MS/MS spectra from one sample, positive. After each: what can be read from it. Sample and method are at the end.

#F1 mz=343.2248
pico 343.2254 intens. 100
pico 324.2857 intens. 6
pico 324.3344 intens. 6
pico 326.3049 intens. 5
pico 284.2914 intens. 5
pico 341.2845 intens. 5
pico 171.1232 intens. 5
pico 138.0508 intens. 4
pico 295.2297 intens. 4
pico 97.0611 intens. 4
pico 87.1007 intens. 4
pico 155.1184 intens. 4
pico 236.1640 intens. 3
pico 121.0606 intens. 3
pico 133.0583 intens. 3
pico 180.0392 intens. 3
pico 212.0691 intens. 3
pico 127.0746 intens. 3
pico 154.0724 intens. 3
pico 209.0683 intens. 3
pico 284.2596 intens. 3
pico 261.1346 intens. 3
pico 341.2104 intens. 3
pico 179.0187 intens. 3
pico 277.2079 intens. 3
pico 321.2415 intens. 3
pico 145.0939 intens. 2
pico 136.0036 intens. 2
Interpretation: Tentative composition C20H32NaO3+. A better scan would help confirm this. RT = 4.6 min

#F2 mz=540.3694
pico 504.3492 intens. 100 (C33H46NO3+ (2 H2O lost))
pico 166.0856 intens. 49 (C9H12NO2+)
pico 120.0816 intens. 41
pico 505.3501 intens. 28
pico 339.2650 intens. 27
pico 321.2574 intens. 11 (C24H33+)
pico 121.0826 intens. 11
pico 167.0886 intens. 11
pico 159.1169 intens. 7 (C12H15+)
pico 199.1517 intens. 7
pico 215.1808 intens. 7
pico 522.3563 intens. 6 (C33H48NO4+ (H2O lost))
pico 201.1533 intens. 6
pico 185.1316 intens. 6 (C14H17+)
pico 133.1006 intens. 6 (C10H13+)
pico 119.0855 intens. 5 (C9H11+)
pico 169.1009 intens. 5 (C13H13+)
pico 105.0728 intens. 5
pico 197.1326 intens. 5 (C15H17+)
pico 523.3674 intens. 5
pico 129.0652 intens. 5
pico 340.2754 intens. 5
pico 121.1006 intens. 5 (C9H13+)
pico 107.0884 intens. 5
pico 161.1294 intens. 4
pico 297.2291 intens. 4
pico 265.1935 intens. 4 (C20H25+)
pico 211.1493 intens. 4
Interpretation: Likely Phe-DCA, CC(CCC(=O)NC(Cc1ccccc1)C(=O)O)C1CCC2C3CCC4CC(O)CCC4(C)C3CC(O)C12C or a close isomer (C33H49NO5, [M+H]+). Likely class: Steroids and steroid derivatives. RT = 4.5 min

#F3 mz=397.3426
pico 115.0855 intens. 100 (C5H11N2O+)
pico 397.3389 intens. 55 (precursor)
pico 149.0595 intens. 40 (C9H9O2+)
pico 379.3354 intens. 27
pico 95.0856 intens. 23 (C7H11+)
pico 395.2755 intens. 23
pico 380.3287 intens. 18
pico 116.0716 intens. 18
pico 129.0707 intens. 15 (C10H9+)
pico 145.0649 intens. 15 (C10H9O+)
pico 177.0903 intens. 14 (C11H13O2+)
pico 117.0723 intens. 13
pico 163.0721 intens. 12
pico 131.0490 intens. 12 (C9H7O+)
pico 161.0598 intens. 12 (C10H9O2+)
pico 335.1913 intens. 11
pico 137.0619 intens. 10
pico 123.0397 intens. 8
pico 133.0909 intens. 8
pico 149.1309 intens. 8
pico 126.0583 intens. 8
pico 173.0603 intens. 8
pico 151.0767 intens. 7
pico 121.1024 intens. 7
pico 381.3318 intens. 6
pico 383.2936 intens. 6
pico 159.0810 intens. 6 (C11H11O+)
pico 361.3137 intens. 6
Interpretation: Tentative composition C23H45N2O3+. Likely class: Carboxylic acids and derivatives. RT = 4.6 min.
Chance of each structure for C23H46N2O4 [M+H-H2O]+: 3-hydroxyoctadecanoyl ornithine, CCCCCCCCCCCCCCCC(O)CC(=O)NC(CCCN)C(=O)O: 0.30 | something else: 0.70

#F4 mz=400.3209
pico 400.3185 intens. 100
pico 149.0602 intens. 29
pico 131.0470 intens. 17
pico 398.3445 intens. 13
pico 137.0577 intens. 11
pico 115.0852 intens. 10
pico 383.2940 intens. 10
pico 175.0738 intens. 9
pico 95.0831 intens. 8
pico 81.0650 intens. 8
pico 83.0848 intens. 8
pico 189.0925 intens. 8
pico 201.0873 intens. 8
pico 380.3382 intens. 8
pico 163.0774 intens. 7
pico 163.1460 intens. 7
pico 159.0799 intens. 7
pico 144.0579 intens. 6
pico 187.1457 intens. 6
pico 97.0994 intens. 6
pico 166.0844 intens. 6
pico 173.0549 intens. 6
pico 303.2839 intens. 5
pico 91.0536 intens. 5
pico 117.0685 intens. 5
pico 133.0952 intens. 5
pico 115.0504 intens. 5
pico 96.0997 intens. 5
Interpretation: Neutral losses: NH3 to 383.2940. By mass alone: 173.0549 C6H9N2O4+, 115.0852 C5H11N2O+, 91.0536 C7H7+, 83.0848 C6H11+. Formula: undetermined. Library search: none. RT = 4.6 min

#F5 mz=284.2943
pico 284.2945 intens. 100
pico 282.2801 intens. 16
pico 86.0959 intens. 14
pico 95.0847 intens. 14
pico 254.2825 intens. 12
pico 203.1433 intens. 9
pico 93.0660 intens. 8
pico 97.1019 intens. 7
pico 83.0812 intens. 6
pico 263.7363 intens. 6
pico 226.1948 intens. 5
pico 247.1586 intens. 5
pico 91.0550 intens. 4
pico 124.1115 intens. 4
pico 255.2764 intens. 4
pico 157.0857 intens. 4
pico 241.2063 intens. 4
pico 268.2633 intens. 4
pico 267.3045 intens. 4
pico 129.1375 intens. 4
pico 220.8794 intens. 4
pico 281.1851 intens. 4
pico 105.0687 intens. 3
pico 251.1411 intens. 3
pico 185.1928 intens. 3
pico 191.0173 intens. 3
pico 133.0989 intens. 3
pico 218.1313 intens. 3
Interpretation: Composition C18H38NO+; not identified further. RT = 4.5 min

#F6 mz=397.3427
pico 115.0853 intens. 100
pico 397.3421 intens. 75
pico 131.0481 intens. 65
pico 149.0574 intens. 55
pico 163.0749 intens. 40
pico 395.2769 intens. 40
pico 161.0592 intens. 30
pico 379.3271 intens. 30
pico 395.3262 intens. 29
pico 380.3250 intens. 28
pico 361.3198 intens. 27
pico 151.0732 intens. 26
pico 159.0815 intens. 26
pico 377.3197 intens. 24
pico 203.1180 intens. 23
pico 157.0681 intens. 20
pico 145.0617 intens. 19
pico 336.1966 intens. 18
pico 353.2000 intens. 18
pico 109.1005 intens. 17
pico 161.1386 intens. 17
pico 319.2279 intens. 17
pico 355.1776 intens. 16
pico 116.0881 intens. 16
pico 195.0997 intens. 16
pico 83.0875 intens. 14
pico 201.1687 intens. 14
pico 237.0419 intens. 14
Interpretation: Tentative composition C23H45N2O3+. A better scan would help confirm this. RT = 4.6 min

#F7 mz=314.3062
pico 296.2927 intens. 100 (C19H38NO+ (H2O lost))
pico 297.2985 intens. 37
pico 95.0834 intens. 23
pico 79.0545 intens. 16 (C6H7+)
pico 96.0838 intens. 12
pico 183.1166 intens. 11
pico 97.0997 intens. 10
pico 121.1021 intens. 10
pico 266.2834 intens. 10 (C18H36N+ (CH4O2 lost))
pico 116.0606 intens. 8
pico 242.0298 intens. 8
pico 130.0627 intens. 8
pico 252.1384 intens. 8
pico 294.1835 intens. 8
pico 83.0851 intens. 7 (C6H11+)
pico 164.9854 intens. 7
pico 217.0412 intens. 7
pico 298.3084 intens. 7
pico 157.0976 intens. 7
pico 124.1181 intens. 7
pico 206.0840 intens. 7
pico 164.0230 intens. 6
pico 267.2342 intens. 6
pico 109.1010 intens. 6 (C8H13+)
pico 222.1173 intens. 6
pico 299.0365 intens. 6
pico 312.2510 intens. 6
pico 93.0720 intens. 6
Interpretation: Ion C19H40NO2+, likely [M+H]+ of C19H39NO2; structure open. RT = 4.6 min

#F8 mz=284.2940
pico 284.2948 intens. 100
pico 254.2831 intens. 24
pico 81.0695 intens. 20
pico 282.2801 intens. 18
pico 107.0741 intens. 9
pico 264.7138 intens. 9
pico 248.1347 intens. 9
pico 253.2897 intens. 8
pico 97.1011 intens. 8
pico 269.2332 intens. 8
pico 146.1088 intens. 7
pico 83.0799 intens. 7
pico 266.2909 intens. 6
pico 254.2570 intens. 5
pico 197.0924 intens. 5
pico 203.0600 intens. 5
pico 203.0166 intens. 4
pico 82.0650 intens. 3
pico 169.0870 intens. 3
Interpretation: Ion C18H38NO+, likely [M+H]+ of C18H37NO; structure open. RT = 4.6 min

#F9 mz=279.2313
pico 95.0843 intens. 100 (C7H11+)
pico 109.1014 intens. 73 (C8H13+)
pico 279.2307 intens. 72 (precursor)
pico 81.0691 intens. 48 (C6H9+)
pico 123.1161 intens. 45 (C9H15+)
pico 137.1329 intens. 30 (C10H17+)
pico 135.1145 intens. 22
pico 93.0708 intens. 17 (C7H9+)
pico 107.0817 intens. 15
pico 173.1283 intens. 14
pico 137.0918 intens. 12
pico 127.0775 intens. 12
pico 243.2037 intens. 11
pico 85.0649 intens. 11 (C5H9O+)
pico 91.0598 intens. 11
pico 161.1324 intens. 11 (C12H17+)
pico 223.1652 intens. 11
pico 83.0776 intens. 10
pico 159.1157 intens. 10
pico 244.2117 intens. 10
pico 105.0705 intens. 9 (C8H9+)
pico 82.0738 intens. 8
pico 249.1181 intens. 8
pico 261.2216 intens. 8 (C18H29O+ (H2O lost))
pico 79.0572 intens. 7
pico 177.1297 intens. 7
pico 219.1983 intens. 7
pico 135.0781 intens. 7
Interpretation: Probably FA 18:3, C18H30O2, as [M+H]+. RT = 4.6 min

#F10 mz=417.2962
pico 145.0611 intens. 100 (C5H9N2O3+)
pico 312.2543 intens. 85 (C18H34NO3+)
pico 106.0495 intens. 77 (C3H8NO3+)
pico 166.0523 intens. 54
pico 237.2213 intens. 41 (C16H29O+)
pico 163.0721 intens. 37 (C5H11N2O4+)
pico 399.2881 intens. 31
pico 266.2504 intens. 25
pico 356.2796 intens. 20 (C20H38NO4+ (CH3NO2 lost))
pico 338.2715 intens. 19
pico 294.2450 intens. 17
pico 116.0343 intens. 17 (C4H6NO3+)
pico 83.0857 intens. 14 (C6H11+)
pico 98.0597 intens. 12 (C5H8NO+)
pico 100.0394 intens. 12 (C4H6NO2+)
pico 313.2579 intens. 11
pico 97.1009 intens. 11 (C7H13+)
pico 133.0655 intens. 10 (C9H9O+)
pico 135.1177 intens. 9
pico 267.2477 intens. 8
pico 381.2680 intens. 8
pico 95.0838 intens. 8
pico 399.3301 intens. 8
pico 111.0794 intens. 8 (C7H11O+)
pico 118.0848 intens. 7
pico 397.3120 intens. 7
pico 402.2689 intens. 7
pico 357.2838 intens. 7
Interpretation: Tentative composition C21H41N2O6+. RT = 4.5 min

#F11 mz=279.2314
pico 279.2317 intens. 100 (precursor)
pico 95.0849 intens. 42 (C7H11+)
pico 109.1011 intens. 36 (C8H13+)
pico 123.1168 intens. 28 (C9H15+)
pico 81.0695 intens. 22 (C6H9+)
pico 137.1320 intens. 16 (C10H17+)
pico 261.2213 intens. 12 (C18H29O+ (H2O lost))
pico 237.1864 intens. 6
pico 209.1556 intens. 6
pico 195.1351 intens. 5
pico 223.1693 intens. 4 (C14H23O2+ (C4H8 lost))
pico 163.1456 intens. 4
pico 243.2083 intens. 4
pico 110.1057 intens. 3
pico 96.0867 intens. 3
pico 201.1669 intens. 3
pico 111.1166 intens. 3 (C8H15+)
pico 163.1133 intens. 3
pico 181.1222 intens. 3 (C11H17O2+ (C7H14 lost))
pico 167.1045 intens. 2
pico 79.0566 intens. 2
pico 149.0956 intens. 2 (C10H13O+)
pico 191.1460 intens. 2
pico 137.0950 intens. 2 (C9H13O+)
pico 159.1168 intens. 2
pico 121.1015 intens. 2 (C9H13+)
pico 83.0878 intens. 2
pico 115.0762 intens. 2 (C6H11O2+)
Interpretation: Probably FA 18:3, C18H30O2, as [M+H]+. RT = 4.6 min

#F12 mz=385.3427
pico 84.0808 intens. 100 (C5H10N+)
pico 385.3419 intens. 97 (precursor)
pico 322.3101 intens. 20 (C21H40NO+ (CH5NO2 lost))
pico 130.0852 intens. 18 (C6H12NO2+)
pico 147.1121 intens. 12 (C6H15N2O2+)
pico 323.3163 intens. 10
pico 131.0869 intens. 6
pico 85.0840 intens. 4
pico 129.1016 intens. 4
pico 383.3654 intens. 3
pico 339.3380 intens. 3
pico 112.0744 intens. 2
pico 95.0830 intens. 2
Interpretation: Ion C22H45N2O3+, likely [M+H]+ of C22H44N2O3; structure open. Likely class: Carboxylic acids and derivatives. RT = 4.6 min.
Chance of each structure for C22H44N2O3 [M+H]+: 2-amino-6-(hexadecanoylamino)hexanoic acid, CCCCCCCCCCCCCCCC(=O)NCCCCC(N)C(=O)O: 0.18 | Lys-C16:0, CCCCCCCCCCCCCCCC(=O)NC(CCCCN)C(=O)O: 0.12 | something else: 0.70

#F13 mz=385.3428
pico 84.0805 intens. 100 (C5H10N+)
pico 385.3420 intens. 99 (precursor)
pico 147.1135 intens. 20 (C6H15N2O2+)
pico 322.3078 intens. 19 (C21H40NO+ (CH5NO2 lost))
pico 365.3500 intens. 10
pico 130.0828 intens. 10
pico 383.3555 intens. 9
pico 339.3389 intens. 9
pico 109.1040 intens. 8
pico 119.0843 intens. 8 (C9H11+)
pico 105.0700 intens. 7 (C8H9+)
pico 85.0833 intens. 7
pico 95.0848 intens. 7 (C7H11+)
pico 375.7473 intens. 6
pico 131.0515 intens. 5
pico 159.1236 intens. 5
pico 213.1920 intens. 5
pico 129.0948 intens. 5
pico 128.0669 intens. 5
pico 86.0936 intens. 4
pico 164.1443 intens. 4
pico 350.3044 intens. 4
pico 371.2942 intens. 4
pico 169.0878 intens. 4
pico 198.1432 intens. 4
pico 106.0742 intens. 4
pico 76.0484 intens. 4
pico 180.1827 intens. 4
Interpretation: Tentatively Lys-C16:0, CCCCCCCCCCCCCCCC(=O)NC(CCCCN)C(=O)O or a related isomer (C22H44N2O3, [M+H]+). Likely class: Carboxylic acids and derivatives. RT = 4.6 min.
Chance of each structure for C22H44N2O3 [M+H]+: Lys-C16:0, CCCCCCCCCCCCCCCC(=O)NC(CCCCN)C(=O)O: 0.15 | 2-amino-6-(hexadecanoylamino)hexanoic acid, CCCCCCCCCCCCCCCC(=O)NCCCCC(N)C(=O)O: 0.04 | something else: 0.81

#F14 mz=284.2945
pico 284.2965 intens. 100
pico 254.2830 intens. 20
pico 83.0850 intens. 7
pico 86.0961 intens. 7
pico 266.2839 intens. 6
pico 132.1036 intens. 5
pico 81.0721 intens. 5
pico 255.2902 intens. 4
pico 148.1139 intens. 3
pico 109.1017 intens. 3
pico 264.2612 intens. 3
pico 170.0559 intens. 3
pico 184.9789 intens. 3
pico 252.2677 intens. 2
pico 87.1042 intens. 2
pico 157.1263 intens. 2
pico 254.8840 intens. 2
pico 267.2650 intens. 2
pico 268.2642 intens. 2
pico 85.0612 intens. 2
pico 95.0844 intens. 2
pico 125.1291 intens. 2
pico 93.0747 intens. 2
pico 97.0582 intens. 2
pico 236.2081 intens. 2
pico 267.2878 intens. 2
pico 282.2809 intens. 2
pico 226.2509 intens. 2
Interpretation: Neutral losses: H2O to 266.2839, CH2O to 254.2830, CH4O to 252.2677. Tentative formulas, best first: C18H38NO+, score 0.91. If right, neutral C18H37NO, [M+H]+. If C18H38NO+: peaks explained: 268.2642 C17H34NO+, 266.2839 C18H36N+, 254.2830 C17H36N+, 252.2677 C17H34N+, 226.2509 C15H32N+, 109.1017 C8H13+, 95.0844 C7H11+, 86.0961 C5H12N+, 83.0850 C6H11+. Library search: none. RT = 4.5 min

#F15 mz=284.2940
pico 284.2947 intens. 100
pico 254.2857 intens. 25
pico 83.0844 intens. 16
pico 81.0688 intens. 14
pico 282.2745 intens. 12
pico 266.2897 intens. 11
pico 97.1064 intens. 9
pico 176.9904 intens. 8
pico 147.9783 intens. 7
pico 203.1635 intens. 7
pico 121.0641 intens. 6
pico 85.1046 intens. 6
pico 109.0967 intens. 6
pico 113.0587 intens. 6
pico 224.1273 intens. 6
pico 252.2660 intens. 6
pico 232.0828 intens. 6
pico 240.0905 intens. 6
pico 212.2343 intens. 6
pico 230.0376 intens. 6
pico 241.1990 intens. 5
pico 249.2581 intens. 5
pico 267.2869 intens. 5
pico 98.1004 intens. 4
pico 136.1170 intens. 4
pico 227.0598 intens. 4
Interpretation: Composition C18H38NO+; not identified further. RT = 4.5 min

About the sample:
Organism or sample type: Homo sapiens
MS platform: maXis
Run details: extract: methanol-water (1:1); material: feces; method: reverse phase C18, ESI positive, maXis II; clinical group: healthy
Title: twin study
